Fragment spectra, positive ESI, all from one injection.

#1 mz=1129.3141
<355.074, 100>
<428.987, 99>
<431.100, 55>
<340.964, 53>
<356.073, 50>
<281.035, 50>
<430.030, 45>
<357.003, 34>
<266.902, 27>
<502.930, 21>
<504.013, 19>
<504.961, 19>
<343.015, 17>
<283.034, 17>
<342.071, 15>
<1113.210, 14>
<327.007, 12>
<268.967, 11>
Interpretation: Reads as siloxane background ion. This scan alone may not settle the call. Estimated probability 0.93. RT = 25.5 min

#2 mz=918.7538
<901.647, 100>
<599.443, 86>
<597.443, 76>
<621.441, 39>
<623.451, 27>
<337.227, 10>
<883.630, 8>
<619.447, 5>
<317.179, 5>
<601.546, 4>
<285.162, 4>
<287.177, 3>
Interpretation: The ion is C59H100NO6+. This scan alone may not settle the call. Some main peaks are unassigned, so the spectrum may be mixed. RT = 26.2 min

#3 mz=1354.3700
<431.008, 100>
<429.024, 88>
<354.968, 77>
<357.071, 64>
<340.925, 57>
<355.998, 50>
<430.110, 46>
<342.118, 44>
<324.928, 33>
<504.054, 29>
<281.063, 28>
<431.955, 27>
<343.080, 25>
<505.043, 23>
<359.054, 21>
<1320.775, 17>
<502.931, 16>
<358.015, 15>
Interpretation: Reads as siloxane background ion. This scan alone may not settle the call. Estimated probability 0.93. RT = 26.3 min

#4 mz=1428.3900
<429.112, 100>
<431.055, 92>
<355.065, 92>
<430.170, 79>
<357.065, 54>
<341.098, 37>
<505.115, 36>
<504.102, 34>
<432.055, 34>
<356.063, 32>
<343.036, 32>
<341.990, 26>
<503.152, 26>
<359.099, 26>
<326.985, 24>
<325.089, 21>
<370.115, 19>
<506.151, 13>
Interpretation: Reads as siloxane background ion. This scan alone may not settle the call. Estimated probability 0.93. RT = 26.6 min

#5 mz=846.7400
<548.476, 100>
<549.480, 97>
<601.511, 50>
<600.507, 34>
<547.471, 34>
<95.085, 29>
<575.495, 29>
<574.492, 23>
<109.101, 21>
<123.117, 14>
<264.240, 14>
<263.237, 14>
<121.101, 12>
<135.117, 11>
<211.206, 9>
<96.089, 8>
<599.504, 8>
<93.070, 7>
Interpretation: The ion is C53H98NO6+. What was isolated is the M+2 isotope of that ion. RT = 26.7 min

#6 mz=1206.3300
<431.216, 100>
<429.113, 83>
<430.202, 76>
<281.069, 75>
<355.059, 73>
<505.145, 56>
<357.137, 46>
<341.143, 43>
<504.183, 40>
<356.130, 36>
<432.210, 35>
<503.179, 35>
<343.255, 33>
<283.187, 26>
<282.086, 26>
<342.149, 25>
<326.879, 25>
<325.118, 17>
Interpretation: Reads as siloxane background ion. This scan alone may not settle the call. Estimated probability 0.93. RT = 25.8 min

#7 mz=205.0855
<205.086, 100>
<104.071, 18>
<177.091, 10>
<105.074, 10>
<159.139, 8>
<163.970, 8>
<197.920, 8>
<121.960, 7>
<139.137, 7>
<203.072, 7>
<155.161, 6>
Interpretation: Best ion formula, uncertain: C12H13O3+. This scan alone may not settle the call. RT = 25.8 min

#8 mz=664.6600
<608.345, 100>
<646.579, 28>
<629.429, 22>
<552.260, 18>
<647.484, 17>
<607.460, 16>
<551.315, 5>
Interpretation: Best ion formula, uncertain: C43H86NO3+. This scan alone may not settle the call. Some main peaks are unassigned, so the spectrum may be mixed. RT = 25.6 min

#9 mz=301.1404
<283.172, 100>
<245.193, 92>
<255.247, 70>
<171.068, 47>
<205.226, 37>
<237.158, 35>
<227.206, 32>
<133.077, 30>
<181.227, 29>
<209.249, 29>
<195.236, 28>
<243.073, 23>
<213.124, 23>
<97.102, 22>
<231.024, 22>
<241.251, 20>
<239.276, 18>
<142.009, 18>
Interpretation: Best ion formula, uncertain: C16H22NaO4+. This scan alone may not settle the call. RT = 26.5 min

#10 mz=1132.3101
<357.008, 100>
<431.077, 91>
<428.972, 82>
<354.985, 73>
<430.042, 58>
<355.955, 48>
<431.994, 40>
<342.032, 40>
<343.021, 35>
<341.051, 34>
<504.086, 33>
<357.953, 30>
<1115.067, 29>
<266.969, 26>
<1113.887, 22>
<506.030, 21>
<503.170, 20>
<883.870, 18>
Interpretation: Reads as siloxane background ion. This scan alone may not settle the call. Estimated probability 0.93. RT = 25.5 min

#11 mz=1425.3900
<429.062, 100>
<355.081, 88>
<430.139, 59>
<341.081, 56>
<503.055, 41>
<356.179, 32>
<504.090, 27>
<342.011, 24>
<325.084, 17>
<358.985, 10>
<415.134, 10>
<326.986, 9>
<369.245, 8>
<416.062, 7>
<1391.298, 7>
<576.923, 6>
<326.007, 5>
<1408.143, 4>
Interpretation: Reads as siloxane background ion. This scan alone may not settle the call. Estimated probability 0.93. RT = 26.6 min

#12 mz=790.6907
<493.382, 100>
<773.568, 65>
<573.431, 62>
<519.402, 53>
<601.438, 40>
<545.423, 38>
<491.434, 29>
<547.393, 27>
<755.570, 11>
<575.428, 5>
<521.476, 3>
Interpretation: Best ion formula, uncertain: C49H92NO6+. Some main peaks are unassigned, so the spectrum may be mixed. RT = 26.0 min

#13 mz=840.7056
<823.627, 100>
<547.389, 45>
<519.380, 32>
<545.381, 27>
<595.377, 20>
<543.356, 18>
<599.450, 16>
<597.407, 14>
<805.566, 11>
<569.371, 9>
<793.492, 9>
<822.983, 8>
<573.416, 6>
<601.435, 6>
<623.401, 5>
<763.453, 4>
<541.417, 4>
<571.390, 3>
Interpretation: Best ion formula, uncertain: C53H94NO6+. Some main peaks are unassigned, so the spectrum may be mixed. RT = 25.9 min

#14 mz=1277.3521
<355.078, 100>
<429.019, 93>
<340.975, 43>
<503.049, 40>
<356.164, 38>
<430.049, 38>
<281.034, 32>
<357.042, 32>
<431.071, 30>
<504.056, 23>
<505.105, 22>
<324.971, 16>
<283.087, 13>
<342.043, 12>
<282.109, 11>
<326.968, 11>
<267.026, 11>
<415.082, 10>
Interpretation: Reads as siloxane background ion. This scan alone may not settle the call. Estimated probability 0.93. RT = 26.0 min

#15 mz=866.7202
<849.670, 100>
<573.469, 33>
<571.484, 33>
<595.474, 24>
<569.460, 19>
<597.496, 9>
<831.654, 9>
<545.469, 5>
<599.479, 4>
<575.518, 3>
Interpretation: Best ion formula, uncertain: C55H96NO6+. This scan alone may not settle the call. RT = 25.9 min

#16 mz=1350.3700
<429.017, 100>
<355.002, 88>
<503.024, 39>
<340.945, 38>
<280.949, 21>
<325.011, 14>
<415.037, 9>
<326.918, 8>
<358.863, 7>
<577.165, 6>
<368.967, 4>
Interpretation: Reads as siloxane background ion. This scan alone may not settle the call. Estimated probability 0.93. RT = 26.3 min

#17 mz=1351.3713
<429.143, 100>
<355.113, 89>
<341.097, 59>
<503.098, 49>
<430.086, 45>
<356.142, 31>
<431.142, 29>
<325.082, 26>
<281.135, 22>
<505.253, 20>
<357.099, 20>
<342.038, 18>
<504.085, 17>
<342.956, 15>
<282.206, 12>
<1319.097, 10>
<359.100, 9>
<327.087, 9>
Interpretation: Reads as siloxane background ion. This scan alone may not settle the call. Estimated probability 0.93. RT = 26.3 min

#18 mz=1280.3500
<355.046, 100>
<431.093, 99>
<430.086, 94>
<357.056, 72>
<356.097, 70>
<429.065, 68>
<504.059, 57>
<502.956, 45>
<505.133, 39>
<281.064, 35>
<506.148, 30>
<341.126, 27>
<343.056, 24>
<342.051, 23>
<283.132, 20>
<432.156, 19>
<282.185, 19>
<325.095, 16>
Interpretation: Reads as siloxane background ion. This scan alone may not settle the call. Estimated probability 0.93. RT = 26.1 min

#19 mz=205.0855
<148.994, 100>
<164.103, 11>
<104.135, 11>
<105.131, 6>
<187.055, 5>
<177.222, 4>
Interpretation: Best ion formula, uncertain: C12H13O3+. Some main peaks are unassigned, so the spectrum may be mixed. RT = 26.3 min

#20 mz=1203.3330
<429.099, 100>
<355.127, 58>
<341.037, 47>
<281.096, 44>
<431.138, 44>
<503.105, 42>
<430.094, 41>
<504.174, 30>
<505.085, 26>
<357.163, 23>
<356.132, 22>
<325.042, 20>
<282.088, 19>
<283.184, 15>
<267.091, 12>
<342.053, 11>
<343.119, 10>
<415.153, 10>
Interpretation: Reads as siloxane background ion. This scan alone may not settle the call. Estimated probability 0.93. RT = 25.8 min

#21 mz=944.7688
<623.466, 100> <C40H63O5+>
<927.707, 47>
<599.468, 36> <C38H63O5+>
<647.475, 15>
<337.228, 14>
<625.439, 9>
<597.479, 7>
<926.990, 4>
<909.693, 4>
<621.501, 4>
<649.457, 4>
<269.179, 3>
Interpretation: Best ion formula, uncertain: C61H102NO6+. RT = 26.4 min

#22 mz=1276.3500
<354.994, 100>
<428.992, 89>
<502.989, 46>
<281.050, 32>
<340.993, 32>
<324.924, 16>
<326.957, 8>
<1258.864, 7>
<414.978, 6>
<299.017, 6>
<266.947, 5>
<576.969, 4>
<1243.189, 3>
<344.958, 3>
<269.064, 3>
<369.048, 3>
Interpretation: Reads as siloxane background ion. This scan alone may not settle the call. Estimated probability 0.93. RT = 26.2 min

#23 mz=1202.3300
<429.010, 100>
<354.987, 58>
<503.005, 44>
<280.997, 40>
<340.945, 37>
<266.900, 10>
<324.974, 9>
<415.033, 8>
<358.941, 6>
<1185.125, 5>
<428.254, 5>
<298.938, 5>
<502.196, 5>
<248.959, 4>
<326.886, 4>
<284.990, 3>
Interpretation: Reads as siloxane background ion. This scan alone may not settle the call. Estimated probability 0.93. RT = 25.8 min

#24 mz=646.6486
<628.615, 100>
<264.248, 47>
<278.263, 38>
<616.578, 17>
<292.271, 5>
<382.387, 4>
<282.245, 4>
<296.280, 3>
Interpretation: Best ion formula, uncertain: C43H84NO2+. This scan alone may not settle the call. RT = 25.6 min

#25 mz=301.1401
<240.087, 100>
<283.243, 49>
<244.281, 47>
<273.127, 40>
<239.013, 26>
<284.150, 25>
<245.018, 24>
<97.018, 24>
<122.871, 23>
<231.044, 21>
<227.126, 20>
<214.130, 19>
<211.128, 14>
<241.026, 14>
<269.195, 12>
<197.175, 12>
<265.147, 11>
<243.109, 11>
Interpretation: Best ion formula, uncertain: C16H22NaO4+. This scan alone may not settle the call. RT = 26.1 min

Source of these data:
Species: Homo sapiens
MS platform: LTQ Velos ETD
Method: LC-MS/MS lipidomics positive mode
Clinical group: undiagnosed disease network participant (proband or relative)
Material: blood plasma
Title: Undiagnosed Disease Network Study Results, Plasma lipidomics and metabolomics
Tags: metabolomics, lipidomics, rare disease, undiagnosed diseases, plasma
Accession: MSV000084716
